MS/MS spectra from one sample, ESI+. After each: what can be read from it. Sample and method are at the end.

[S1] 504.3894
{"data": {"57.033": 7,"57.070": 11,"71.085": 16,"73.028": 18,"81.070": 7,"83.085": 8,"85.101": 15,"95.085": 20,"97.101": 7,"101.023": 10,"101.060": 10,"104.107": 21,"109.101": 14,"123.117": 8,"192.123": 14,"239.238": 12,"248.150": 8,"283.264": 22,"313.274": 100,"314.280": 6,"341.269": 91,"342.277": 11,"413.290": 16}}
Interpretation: Tentative formulas, best first: C27H54NO7+ 0.85. If C27H54NO7+: fragments: 341.269 C20H37O4+, 313.274 C19H37O3+, 283.264 C18H35O2+, 248.150 C11H22NO5+, 239.238 C16H31O+, 192.123 C8H18NO4+, 123.117 C9H15+, 109.101 C8H13+, 101.060 C5H9O2+, 101.023 C4H5O3+, 97.101 C7H13+, 95.085 C7H11+, 85.101 C6H13+, 83.085 C6H11+, 81.070 C6H9+, 73.028 C3H5O2+, 71.085 C5H11+, 57.070 C4H9+, 57.033 C3H5O+. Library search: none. RT 17.8 min.

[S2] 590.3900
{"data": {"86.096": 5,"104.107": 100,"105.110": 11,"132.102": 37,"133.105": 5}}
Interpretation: Small ions: 132.102 C6H14NO2+, 104.107 C5H14NO+. Possible markers: 104.107 (choline). Tentative formulas, best first: C30H56NO10+ 0.71. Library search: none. RT 17.9 min.

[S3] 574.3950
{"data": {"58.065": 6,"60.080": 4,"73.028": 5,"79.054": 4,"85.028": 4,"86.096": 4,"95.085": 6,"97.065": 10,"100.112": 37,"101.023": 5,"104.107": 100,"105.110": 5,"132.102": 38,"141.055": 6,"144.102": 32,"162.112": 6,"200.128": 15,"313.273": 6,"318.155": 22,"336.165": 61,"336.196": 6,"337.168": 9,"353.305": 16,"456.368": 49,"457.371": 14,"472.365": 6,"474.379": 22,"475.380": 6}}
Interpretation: Ion formula probably C30H56NO9+. RT 17.9 min.
Peak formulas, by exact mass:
58.065: C3H8N+
60.080: C3H10N+
73.028: C3H5O2+
79.054: C6H7+
85.028: C4H5O2+
86.096: C5H12N+
95.085: C7H11+
97.065: C6H9O+
100.112: C6H14N+
101.023: C4H5O3+
104.107: C5H14NO+
132.102: C6H14NO2+
141.055: C7H9O3+
144.102: C7H14NO2+
162.112: C7H16NO3+
200.128: C10H18NO3+
313.273: C19H37O3+
318.155: C14H24NO7+
336.165: C14H26NO8+
353.305: C22H41O3+
456.368: C26H50NO5+
474.379: C26H52NO6+

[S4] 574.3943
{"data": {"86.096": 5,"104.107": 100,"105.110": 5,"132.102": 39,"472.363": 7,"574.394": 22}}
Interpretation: Likely formula C30H55NO9 ([M+H]+, ion C30H56NO9+). This scan alone may not settle the call. RT 17.9 min.
Peak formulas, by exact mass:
86.096: C5H12N+
104.107: C5H14NO+
132.102: C6H14NO2+
472.363: C26H50NO6+
574.394: C30H56NO9+ precursor

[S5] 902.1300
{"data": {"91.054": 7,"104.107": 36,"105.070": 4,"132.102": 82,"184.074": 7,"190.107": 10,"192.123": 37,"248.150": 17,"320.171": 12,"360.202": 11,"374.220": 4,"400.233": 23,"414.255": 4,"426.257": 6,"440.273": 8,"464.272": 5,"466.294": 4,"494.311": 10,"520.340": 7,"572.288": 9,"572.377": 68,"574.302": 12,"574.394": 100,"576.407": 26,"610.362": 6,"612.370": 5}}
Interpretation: Small ions: 132.102 C6H14NO2+, 104.107 C5H14NO+, 91.054 C7H7+. Possible markers: 104.107 (choline). Formula: undetermined. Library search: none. RT 17.9 min.

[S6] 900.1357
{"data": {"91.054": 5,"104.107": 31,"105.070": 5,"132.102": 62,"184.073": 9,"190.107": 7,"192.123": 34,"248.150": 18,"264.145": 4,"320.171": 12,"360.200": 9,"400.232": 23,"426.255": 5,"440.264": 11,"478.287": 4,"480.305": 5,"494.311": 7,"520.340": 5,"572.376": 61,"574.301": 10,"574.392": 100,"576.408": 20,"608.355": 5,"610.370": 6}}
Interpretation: Small ions: 132.102 C6H14NO2+, 104.107 C5H14NO+, 91.054 C7H7+. Possible markers: 104.107 (choline). Formula: undetermined. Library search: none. RT 17.9 min.

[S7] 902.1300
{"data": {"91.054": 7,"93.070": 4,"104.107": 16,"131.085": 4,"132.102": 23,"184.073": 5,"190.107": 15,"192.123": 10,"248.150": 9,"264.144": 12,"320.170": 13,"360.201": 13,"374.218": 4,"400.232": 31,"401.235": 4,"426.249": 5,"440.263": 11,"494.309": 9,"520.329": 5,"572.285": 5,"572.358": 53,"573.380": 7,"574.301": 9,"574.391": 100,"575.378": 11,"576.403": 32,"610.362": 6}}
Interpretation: Small ions: 132.102 C6H14NO2+, 104.107 C5H14NO+, 91.054 C7H7+. Possible markers: 104.107 (choline). Formula: undetermined. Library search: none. RT 18.0 min.

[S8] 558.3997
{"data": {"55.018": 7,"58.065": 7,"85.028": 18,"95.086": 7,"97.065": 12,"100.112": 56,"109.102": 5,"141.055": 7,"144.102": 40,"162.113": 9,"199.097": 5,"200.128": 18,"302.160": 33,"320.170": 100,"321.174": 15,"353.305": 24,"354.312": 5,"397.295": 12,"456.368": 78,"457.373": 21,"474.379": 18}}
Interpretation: Ion formula probably C30H56NO8+. RT 18.0 min.
Peak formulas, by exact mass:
55.018: C3H3O+
58.065: C3H8N+
85.028: C4H5O2+
95.086: C7H11+
97.065: C6H9O+
100.112: C6H14N+
109.102: C8H13+
141.055: C7H9O3+
144.102: C7H14NO2+
162.113: C7H16NO3+
199.097: C10H15O4+
200.128: C10H18NO3+
302.160: C14H24NO6+
320.170: C14H26NO7+
353.305: C22H41O3+
397.295: C23H41O5+
456.368: C26H50NO5+
474.379: C26H52NO6+ loss of C4H4O2

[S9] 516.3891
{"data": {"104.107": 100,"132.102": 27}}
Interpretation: Ion formula probably C28H54NO7+. RT 18.0 min.
Peak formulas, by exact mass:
104.107: C5H14NO+
132.102: C6H14NO2+

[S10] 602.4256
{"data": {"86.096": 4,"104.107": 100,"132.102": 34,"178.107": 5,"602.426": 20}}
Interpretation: Small ions: 132.102 C6H14NO2+, 104.107 C5H14NO+. Possible markers: 104.107 (choline). Tentative formulas, best first: C32H60NO9+ 0.71. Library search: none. RT 18.0 min.

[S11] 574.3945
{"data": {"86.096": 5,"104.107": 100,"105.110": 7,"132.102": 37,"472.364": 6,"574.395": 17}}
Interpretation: Ion formula probably C30H56NO9+. This scan alone may not settle the call. RT 18.1 min.
Peak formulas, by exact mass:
86.096: C5H12N+
104.107: C5H14NO+
132.102: C6H14NO2+
472.364: C26H50NO6+
574.395: C30H56NO9+ precursor

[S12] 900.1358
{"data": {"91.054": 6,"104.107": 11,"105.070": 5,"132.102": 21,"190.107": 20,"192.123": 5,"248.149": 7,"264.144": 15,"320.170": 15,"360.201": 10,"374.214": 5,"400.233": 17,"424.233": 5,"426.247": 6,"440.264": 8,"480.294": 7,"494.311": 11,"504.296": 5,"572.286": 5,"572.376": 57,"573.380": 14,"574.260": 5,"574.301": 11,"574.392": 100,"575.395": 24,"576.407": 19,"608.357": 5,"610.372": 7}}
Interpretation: Small ions: 132.102 C6H14NO2+, 104.107 C5H14NO+, 91.054 C7H7+. Formula: undetermined. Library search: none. RT 18.1 min.

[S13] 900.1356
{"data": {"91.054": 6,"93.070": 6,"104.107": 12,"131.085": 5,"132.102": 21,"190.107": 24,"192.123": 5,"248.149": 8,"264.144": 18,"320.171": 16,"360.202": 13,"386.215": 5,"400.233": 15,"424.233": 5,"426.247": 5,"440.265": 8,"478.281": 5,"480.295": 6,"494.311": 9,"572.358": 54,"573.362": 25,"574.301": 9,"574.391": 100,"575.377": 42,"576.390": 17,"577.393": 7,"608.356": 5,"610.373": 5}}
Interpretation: Small ions: 132.102 C6H14NO2+, 104.107 C5H14NO+, 93.070 C7H9+, 91.054 C7H7+. Formula: undetermined. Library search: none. RT 18.1 min.

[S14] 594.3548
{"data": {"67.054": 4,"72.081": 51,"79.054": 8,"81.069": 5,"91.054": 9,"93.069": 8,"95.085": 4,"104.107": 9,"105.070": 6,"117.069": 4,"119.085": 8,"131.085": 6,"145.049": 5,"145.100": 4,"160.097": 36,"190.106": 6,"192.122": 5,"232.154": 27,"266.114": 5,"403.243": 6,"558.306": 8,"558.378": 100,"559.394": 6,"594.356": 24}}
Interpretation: Neutral losses: HCl to 558.378. Small ions: 160.097 C7H14NO3+, 119.085 C9H11+, 105.070 C8H9+, 104.107 C5H14NO+, 93.069 C7H9+, 91.054 C7H7+, 79.054 C6H7+, 72.081 C4H10N+. Formula: undetermined. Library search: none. RT 18.1 min.

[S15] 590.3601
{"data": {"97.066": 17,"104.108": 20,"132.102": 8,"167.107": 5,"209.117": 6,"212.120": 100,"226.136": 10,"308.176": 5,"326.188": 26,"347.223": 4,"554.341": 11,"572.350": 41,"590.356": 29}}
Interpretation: Neutral losses: H2O to 572.350. Tentative formulas, best first: C33H53NO6P+ 0.88. If C33H53NO6P+: assigned ions: 572.350 C33H51NO5P+, 554.341 C33H49NO4P+, 326.188 C17H29NO3P+, 209.117 C12H17O3+, 167.107 C10H15O2+, 132.102 C6H14NO2+. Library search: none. RT 18.2 min.

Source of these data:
Source given for the study: environmental samples
MS platform: Q Exactive
Preparation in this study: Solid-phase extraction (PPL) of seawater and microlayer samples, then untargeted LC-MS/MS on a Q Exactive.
Run details: extract: solid-phase extraction (PPL); material: total organic matter; setting: seaspray mesocosm
Title: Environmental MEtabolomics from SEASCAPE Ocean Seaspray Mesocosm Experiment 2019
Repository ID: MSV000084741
